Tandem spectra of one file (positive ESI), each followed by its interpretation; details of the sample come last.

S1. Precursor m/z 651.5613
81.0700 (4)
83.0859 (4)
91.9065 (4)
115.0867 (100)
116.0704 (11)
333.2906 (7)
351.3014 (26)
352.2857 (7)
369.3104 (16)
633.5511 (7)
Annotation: By mass alone: 116.0704 C5H10NO2+, 115.0867 C5H11N2O+. tR 11.5 min.

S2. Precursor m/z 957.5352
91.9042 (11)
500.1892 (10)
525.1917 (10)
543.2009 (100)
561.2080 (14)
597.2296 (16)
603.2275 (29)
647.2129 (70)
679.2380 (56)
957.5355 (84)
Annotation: Ion formula probably C55H74N4NaO9+. This ion alone may not settle the call. (p = 0.51). tR 11.5 min.
Peaks: 561.2080 C30H34NaO9+; 597.2296 C31H34N4NaO7+; 603.2275 C35H31N4O6+; 647.2129 C34H32N4NaO8+; 957.5355 C55H74N4NaO9+ (precursor)

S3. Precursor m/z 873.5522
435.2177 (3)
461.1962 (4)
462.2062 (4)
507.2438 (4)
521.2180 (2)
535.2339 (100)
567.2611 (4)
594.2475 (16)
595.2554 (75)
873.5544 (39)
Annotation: C54H73N4O6+; most likely C54H72N4O6 as [M+H]+. No structure assigned. (p = 0.83). tR 11.5 min.
Peaks: 535.2339 C32H31N4O4+; 594.2475 C34H34N4O6+•; 595.2554 C34H35N4O6+; 873.5544 C54H73N4O6+ (precursor)
Possible structures for C54H72N4O6 [M+H]+ (probability): CCC1=C(C)c2cc3[nH]c(cc4nc(c5c6[nH]c(cc1n2)c(C)c6C(=O)C5C(=O)OC)C(CCC(=O)OCC=C(C)CCCC(C)CCCC(C)CCCC(C)C)C4C)c(C)c3C=O 0.30; C=CC1=C(C)C2=NC1=CC1=NC(=CC3=C(C)C4=C(O)C(O)(C(=O)OC)C(=C5NC(=C2)CC5CCC(=O)OCC=C(C)CCCC(C)CCCC(C)CCCC(C)C)C4=N3)C(CC)=C1C 0.05; not listed 0.65

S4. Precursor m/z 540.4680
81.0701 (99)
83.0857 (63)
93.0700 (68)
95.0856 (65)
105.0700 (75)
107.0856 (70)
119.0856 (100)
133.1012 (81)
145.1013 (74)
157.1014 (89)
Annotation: By mass alone: 157.1014 C12H13+, 145.1013 C11H13+, 133.1012 C10H13+, 119.0856 C9H11+, 107.0856 C8H11+, 105.0700 C8H9+, 95.0856 C7H11+, 93.0700 C7H9+, 83.0857 C6H11+, 81.0701 C6H9+. tR 11.6 min.

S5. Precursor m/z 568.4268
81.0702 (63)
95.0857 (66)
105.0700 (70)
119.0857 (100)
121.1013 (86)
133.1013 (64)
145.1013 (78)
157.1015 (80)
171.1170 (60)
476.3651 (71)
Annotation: By mass alone: 171.1170 C13H15+, 157.1015 C12H13+, 145.1013 C11H13+, 133.1013 C10H13+, 121.1013 C9H13+, 119.0857 C9H11+, 105.0700 C8H9+, 95.0857 C7H11+, 81.0702 C6H9+. Tentative formulas, best first: C38H54N3O+ (100% of fragment height). tR 11.6 min.

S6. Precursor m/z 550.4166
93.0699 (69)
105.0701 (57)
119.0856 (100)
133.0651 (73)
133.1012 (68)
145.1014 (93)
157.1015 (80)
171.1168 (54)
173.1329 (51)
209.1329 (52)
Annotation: By mass alone: 173.1329 C13H17+, 171.1168 C13H15+, 157.1015 C12H13+, 145.1014 C11H13+, 133.1012 C10H13+, 119.0856 C9H11+, 105.0701 C8H9+, 93.0699 C7H9+. tR 11.6 min.

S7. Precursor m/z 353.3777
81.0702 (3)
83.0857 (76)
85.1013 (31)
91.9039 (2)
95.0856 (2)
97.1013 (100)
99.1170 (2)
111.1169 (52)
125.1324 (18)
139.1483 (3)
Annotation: C24H49O+; most likely C24H48O as [M+H]+. No structure assigned. (p = 0.85). tR 11.7 min.
Peaks: 83.0857 C6H11+; 85.1013 C6H13+; 97.1013 C7H13+; 111.1169 C8H15+; 125.1324 C9H17+

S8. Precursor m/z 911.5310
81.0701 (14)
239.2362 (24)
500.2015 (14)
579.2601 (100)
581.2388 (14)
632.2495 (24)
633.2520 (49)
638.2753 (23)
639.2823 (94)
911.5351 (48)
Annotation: By mass alone: 81.0701 C6H9+. tR 11.8 min.

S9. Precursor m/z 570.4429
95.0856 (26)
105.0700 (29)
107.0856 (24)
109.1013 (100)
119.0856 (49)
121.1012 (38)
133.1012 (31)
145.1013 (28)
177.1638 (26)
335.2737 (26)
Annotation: By mass alone: 145.1013 C11H13+, 133.1012 C10H13+, 121.1012 C9H13+, 119.0856 C9H11+, 109.1013 C8H13+, 107.0856 C8H11+, 105.0700 C8H9+, 95.0856 C7H11+. Tentative formulas, best first: C38H56N3O+ (100% of fragment height). tR 11.8 min.

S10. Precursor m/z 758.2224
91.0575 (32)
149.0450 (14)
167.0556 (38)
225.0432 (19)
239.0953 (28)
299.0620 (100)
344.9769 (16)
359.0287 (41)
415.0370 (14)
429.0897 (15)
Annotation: Reads as siloxane background ion. (p = 0.95). tR 11.8 min.

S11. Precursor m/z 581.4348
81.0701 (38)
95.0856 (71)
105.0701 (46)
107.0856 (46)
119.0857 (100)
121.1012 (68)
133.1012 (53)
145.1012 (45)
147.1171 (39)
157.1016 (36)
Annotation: C41H57O2+; most likely C41H56O2 as [M+H]+. No structure assigned. (p = 0.72). tR 11.8 min.
Peaks: 81.0701 C6H9+; 95.0856 C7H11+; 105.0701 C8H9+; 107.0856 C8H11+; 119.0857 C9H11+; 121.1012 C9H13+; 133.1012 C10H13+; 145.1012 C11H13+; 147.1171 C11H15+; 157.1016 C12H13+

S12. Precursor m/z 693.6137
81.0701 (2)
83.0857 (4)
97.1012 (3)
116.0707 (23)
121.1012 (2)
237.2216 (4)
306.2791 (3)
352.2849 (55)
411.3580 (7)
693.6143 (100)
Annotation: C42H81N2O5+; most likely C42H80N2O5 as [M+H]+. No structure assigned. This scan alone may not settle the call. (p = 0.84). tR 11.9 min.
Peaks: 81.0701 C6H9+; 83.0857 C6H11+; 97.1012 C7H13+; 116.0707 C5H10NO2+; 121.1012 C9H13+; 237.2216 C16H29O+; 306.2791 C20H36NO+; 352.2849 C21H38NO3+; 411.3580 C24H47N2O3+; 693.6143 C42H81N2O5+ (precursor)
Possible structures for C42H80N2O5 [M+H]+ (probability): CCCCCCCCC=CCCCCCCCC(=O)OC(CCCCCCCCCC)CCCCCCCC(=O)NC(CCCN)C(=O)O 0.12; CCCCCCCCC=CCCCCCCCC(=O)OC(CCCCCCCCCCCCCCCC)CC(=O)NC(CCCN)C(=O)O (in silico) 0.05; CCCCCCCCCCCCCCCC(CC(=O)NC(CCCN)C(=O)O)OC(=O)CCCCCCCCCC1CC1CCCCCC 0.04; not listed 0.79

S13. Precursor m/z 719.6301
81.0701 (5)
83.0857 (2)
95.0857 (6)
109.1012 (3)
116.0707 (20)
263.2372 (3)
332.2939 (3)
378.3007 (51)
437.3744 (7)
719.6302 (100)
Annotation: Ion formula probably C44H83N2O5+. (p = 0.52). tR 11.9 min.
Peaks: 81.0701 C6H9+; 83.0857 C6H11+; 95.0857 C7H11+; 109.1012 C8H13+; 116.0707 C5H10NO2+; 263.2372 C18H31O+; 332.2939 C22H38NO+; 378.3007 C23H40NO3+; 437.3744 C26H49N2O3+; 719.6302 C44H83N2O5+ (precursor)

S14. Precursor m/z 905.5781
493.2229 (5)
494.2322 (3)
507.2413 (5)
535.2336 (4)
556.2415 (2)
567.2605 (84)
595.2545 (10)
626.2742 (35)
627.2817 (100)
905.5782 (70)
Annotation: Ion formula probably C55H77N4O7+. This ion alone may not settle the call. (p = 0.73). tR 12.0 min.
Peaks: 507.2413 C31H31N4O3+; 567.2605 C33H35N4O5+; 595.2545 C34H35N4O6+; 626.2742 C35H38N4O7+•; 627.2817 C35H39N4O7+; 905.5782 C55H77N4O7+ (precursor)

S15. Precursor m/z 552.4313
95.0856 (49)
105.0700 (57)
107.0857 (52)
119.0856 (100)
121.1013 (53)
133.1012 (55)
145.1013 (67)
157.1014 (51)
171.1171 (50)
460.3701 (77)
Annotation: By mass alone: 171.1171 C13H15+, 157.1014 C12H13+, 145.1013 C11H13+, 133.1012 C10H13+, 121.1013 C9H13+, 119.0856 C9H11+, 107.0857 C8H11+, 105.0700 C8H9+, 95.0856 C7H11+. tR 12.0 min.

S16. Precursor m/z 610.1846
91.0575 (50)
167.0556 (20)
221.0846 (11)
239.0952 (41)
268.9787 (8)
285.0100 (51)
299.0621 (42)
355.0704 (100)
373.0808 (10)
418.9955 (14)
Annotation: Reads as siloxane background ion. (p = 0.95). tR 12.1 min.

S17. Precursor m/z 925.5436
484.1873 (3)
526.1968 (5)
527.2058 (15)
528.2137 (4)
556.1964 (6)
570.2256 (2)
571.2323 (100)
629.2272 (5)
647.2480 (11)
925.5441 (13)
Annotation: C55H74N4NaO7+; most likely C55H74N4O7 as [M+Na]+. No structure assigned. This ion alone may not settle the call. (p = 0.82). tR 12.2 min.
Peaks: 629.2272 C36H34N2NaO7+; 925.5441 C55H74N4NaO7+ (precursor)

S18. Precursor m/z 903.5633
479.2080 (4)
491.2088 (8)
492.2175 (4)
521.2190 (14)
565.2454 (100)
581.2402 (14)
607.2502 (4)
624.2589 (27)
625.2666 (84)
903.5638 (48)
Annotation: C55H75N4O7+; most likely C55H74N4O7 as [M+H]+. No structure assigned. Class: Tetrapyrroles and derivatives. This scan alone may not settle the call. (p = 0.90). tR 12.3 min.
Peaks: 521.2190 C31H29N4O4+; 565.2454 C33H33N4O5+; 581.2402 C33H33N4O6+; 624.2589 C35H36N4O7+•; 625.2666 C35H37N4O7+; 903.5638 C55H75N4O7+ (precursor)

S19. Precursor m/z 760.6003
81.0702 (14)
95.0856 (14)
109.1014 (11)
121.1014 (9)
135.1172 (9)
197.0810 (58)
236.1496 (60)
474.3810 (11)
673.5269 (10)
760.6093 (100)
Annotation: By mass alone: 135.1172 C10H15+, 121.1014 C9H13+, 109.1014 C8H13+, 95.0856 C7H11+, 81.0702 C6H9+. tR 12.3 min.

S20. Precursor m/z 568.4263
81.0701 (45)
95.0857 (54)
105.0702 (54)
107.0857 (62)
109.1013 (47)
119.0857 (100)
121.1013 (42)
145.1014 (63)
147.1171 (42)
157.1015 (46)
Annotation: By mass alone: 157.1015 C12H13+, 147.1171 C11H15+, 145.1014 C11H13+, 121.1013 C9H13+, 119.0857 C9H11+, 109.1013 C8H13+, 107.0857 C8H11+, 105.0702 C8H9+, 95.0857 C7H11+, 81.0701 C6H9+. Tentative formulas, best first: C38H54N3O+ (100% of fragment height). tR 12.3 min.

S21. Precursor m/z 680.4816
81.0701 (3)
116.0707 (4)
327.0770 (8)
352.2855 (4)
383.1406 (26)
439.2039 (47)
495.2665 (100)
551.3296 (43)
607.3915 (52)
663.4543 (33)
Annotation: Likely Tris(2,4-di-tert-butylphenyl)phosphate, CC(C)(C)c1ccc(OP(=O)(Oc2ccc(C(C)(C)C)cc2C(C)(C)C)Oc2ccc(C(C)(C)C)cc2C(C)(C)C)c(C(C)(C)C)c1 (C42H63O4P, [M+NH4]+). (p = 0.83). tR 12.4 min.
Peaks: 327.0770 C18H16O4P+; 383.1406 C22H24O4P+; 439.2039 C26H32O4P+; 495.2665 C30H40O4P+; 551.3296 C34H48O4P+; 607.3915 C38H56O4P+; 663.4543 C42H64O4P+
Possible structures for C42H63O4P [M+NH4]+ (probability): Tris(2,4-di-tert-butylphenyl)phosphate, CC(C)(C)c1ccc(OP(=O)(Oc2ccc(C(C)(C)C)cc2C(C)(C)C)Oc2ccc(C(C)(C)C)cc2C(C)(C)C)c(C(C)(C)C)c1 0.83; not listed 0.17

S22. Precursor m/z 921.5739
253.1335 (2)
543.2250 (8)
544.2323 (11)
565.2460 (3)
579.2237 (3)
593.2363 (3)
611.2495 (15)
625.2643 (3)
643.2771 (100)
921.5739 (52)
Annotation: Ion formula probably C55H77N4O8+. (p = 0.58). tR 12.5 min.
Peaks: 543.2250 C30H31N4O6+; 544.2323 C32H34NO7+; 611.2495 C34H35N4O7+; 643.2771 C35H39N4O8+; 921.5739 C55H77N4O8+ (precursor)

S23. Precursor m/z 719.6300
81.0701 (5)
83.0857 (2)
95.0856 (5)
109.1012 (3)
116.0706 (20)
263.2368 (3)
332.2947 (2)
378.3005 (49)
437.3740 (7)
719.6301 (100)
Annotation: Ion formula probably C44H83N2O5+. (p = 0.52). tR 12.7 min.
Peaks: 81.0701 C6H9+; 83.0857 C6H11+; 95.0856 C7H11+; 109.1012 C8H13+; 116.0706 C5H10NO2+; 263.2368 C18H31O+; 332.2947 C22H38NO+; 378.3005 C23H40NO3+; 437.3740 C26H49N2O3+; 719.6301 C44H83N2O5+ (precursor)

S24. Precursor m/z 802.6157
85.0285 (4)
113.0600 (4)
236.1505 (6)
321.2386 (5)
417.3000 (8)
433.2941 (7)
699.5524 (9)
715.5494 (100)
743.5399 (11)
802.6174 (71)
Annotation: Ion formula probably C46H85NNaO8+. (p = 0.57). tR 12.8 min.
Peaks: 113.0600 C6H9O2+; 236.1505 C10H22NO5+; 321.2386 C18H34NaO3+; 743.5399 C43H76NaO8+; 802.6174 C46H85NNaO8+ (precursor)

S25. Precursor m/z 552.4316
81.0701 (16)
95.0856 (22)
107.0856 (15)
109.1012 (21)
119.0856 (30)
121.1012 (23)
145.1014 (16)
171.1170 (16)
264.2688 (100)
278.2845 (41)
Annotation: By mass alone: 171.1170 C13H15+, 145.1014 C11H13+, 121.1012 C9H13+, 119.0856 C9H11+, 109.1012 C8H13+, 107.0856 C8H11+, 95.0856 C7H11+, 81.0701 C6H9+. tR 12.9 min.

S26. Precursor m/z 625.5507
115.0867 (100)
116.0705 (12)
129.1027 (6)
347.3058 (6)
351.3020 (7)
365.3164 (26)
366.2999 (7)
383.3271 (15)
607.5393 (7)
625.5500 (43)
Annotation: C37H73N2O5+; most likely C37H72N2O5 as [M+H]+. No structure assigned. (p = 0.99). tR 12.9 min.
Peaks: 115.0867 C5H11N2O+; 116.0705 C5H10NO2+; 129.1027 C6H13N2O+; 351.3020 C21H39N2O2+; 365.3164 C22H41N2O2+; 366.2999 C22H40NO3+; 383.3271 C22H43N2O3+; 607.5393 C37H71N2O4+; 625.5500 C37H73N2O5+ (precursor)
Possible structures for C37H72N2O5 [M+H]+ (probability): Ornithine-containing lipid, CC(C)CCCCCCCCCCCC(=O)OC(CCCCCCCCCCCC(C)C)CC(=O)NC(CCCN)C(=O)O 0.14; CCCCCCCCCCCCCCCC(=O)OC(CCCCCCCC)CCCCCCC(=O)NC(CCCN)C(=O)O 0.04; not listed 0.82

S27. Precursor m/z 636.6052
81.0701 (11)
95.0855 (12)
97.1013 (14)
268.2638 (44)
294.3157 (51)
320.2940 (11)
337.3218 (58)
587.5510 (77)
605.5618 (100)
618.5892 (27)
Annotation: Losses from the precursor: CH5N to 605.5618. By mass alone: 97.1013 C7H13+, 95.0855 C7H11+, 81.0701 C6H9+. Tentative formulas, best first: C39H78N3O3+ (91% of fragment height). tR 13.1 min.

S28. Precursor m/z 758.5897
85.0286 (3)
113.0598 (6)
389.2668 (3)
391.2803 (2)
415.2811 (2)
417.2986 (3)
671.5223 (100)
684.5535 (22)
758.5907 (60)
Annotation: Ion formula probably C44H81NNaO7+. This ion alone may not settle the call. (p = 0.63). tR 13.1 min.
Peaks: 113.0598 C6H9O2+; 758.5907 C44H81NNaO7+ (precursor)

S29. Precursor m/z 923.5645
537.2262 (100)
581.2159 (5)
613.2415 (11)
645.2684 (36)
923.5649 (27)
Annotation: C56H76N4NaO6+; most likely C56H76N4O6 as [M+Na]+. No structure assigned. This ion alone may not settle the call. (p = 0.88). tR 13.1 min.
Peaks: 581.2159 C34H30N4NaO4+; 613.2415 C35H34N4NaO5+; 923.5649 C56H76N4NaO6+ (precursor)

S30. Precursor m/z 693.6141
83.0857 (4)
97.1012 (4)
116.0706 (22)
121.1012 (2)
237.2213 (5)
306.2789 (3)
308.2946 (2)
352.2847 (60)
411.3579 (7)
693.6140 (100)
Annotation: C42H81N2O5+; most likely C42H80N2O5 as [M+H]+. No structure assigned. This scan alone may not settle the call. (p = 0.81). tR 13.2 min.
Peaks: 83.0857 C6H11+; 97.1012 C7H13+; 116.0706 C5H10NO2+; 237.2213 C16H29O+; 306.2789 C20H36NO+; 352.2847 C21H38NO3+; 411.3579 C24H47N2O3+; 693.6140 C42H81N2O5+ (precursor)
Possible structures for C42H80N2O5 [M+H]+ (probability): CCCCCCCCC=CCCCCCCCC(=O)OC(CCCCCCCCCC)CCCCCCCC(=O)NC(CCCN)C(=O)O 0.12; CCCCCCCCC=CCCCCCCCC(=O)OC(CCCCCCCCCCCCCCCC)CC(=O)NC(CCCN)C(=O)O (in silico) 0.05; CCCCCCCCCCCCCCCC(CC(=O)NC(CCCN)C(=O)O)OC(=O)CCCCCCCCCC1CC1CCCCCC 0.04; not listed 0.79

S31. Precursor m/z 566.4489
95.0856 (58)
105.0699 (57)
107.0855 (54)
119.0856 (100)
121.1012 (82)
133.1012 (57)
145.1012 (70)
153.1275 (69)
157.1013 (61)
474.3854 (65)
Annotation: By mass alone: 157.1013 C12H13+, 145.1012 C11H13+, 133.1012 C10H13+, 121.1012 C9H13+, 119.0856 C9H11+, 107.0855 C8H11+, 105.0699 C8H9+, 95.0856 C7H11+. tR 13.3 min.

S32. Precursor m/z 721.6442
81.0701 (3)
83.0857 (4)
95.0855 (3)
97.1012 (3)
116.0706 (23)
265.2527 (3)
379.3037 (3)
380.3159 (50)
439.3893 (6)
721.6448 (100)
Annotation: By mass alone: 116.0706 C5H10NO2+, 97.1012 C7H13+, 95.0855 C7H11+, 83.0857 C6H11+, 81.0701 C6H9+. Tentative formulas, best first: C44H85N2O5+ (96% of fragment height). tR 13.3 min.

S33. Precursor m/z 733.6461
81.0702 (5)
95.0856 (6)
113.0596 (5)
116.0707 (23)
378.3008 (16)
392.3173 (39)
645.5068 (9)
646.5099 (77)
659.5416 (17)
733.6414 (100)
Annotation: By mass alone: 116.0707 C5H10NO2+, 95.0856 C7H11+, 81.0702 C6H9+. tR 13.3 min.

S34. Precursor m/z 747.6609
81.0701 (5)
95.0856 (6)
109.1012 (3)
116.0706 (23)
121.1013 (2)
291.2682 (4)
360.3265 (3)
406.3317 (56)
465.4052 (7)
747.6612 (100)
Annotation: By mass alone: 116.0706 C5H10NO2+, 109.1012 C8H13+, 95.0856 C7H11+, 81.0701 C6H9+. Tentative formulas, best first: C46H87N2O5+ (100% of fragment height). tR 13.4 min.

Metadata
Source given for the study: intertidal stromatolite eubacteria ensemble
Mass spectrometer: Q Exactive
Preparation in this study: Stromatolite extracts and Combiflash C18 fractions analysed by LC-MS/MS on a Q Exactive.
Material: stromatolite
Setting: intertidal pool
Flag: 3
Data set: South African Stromatolites 03/18 Scoenmakerskop
Repository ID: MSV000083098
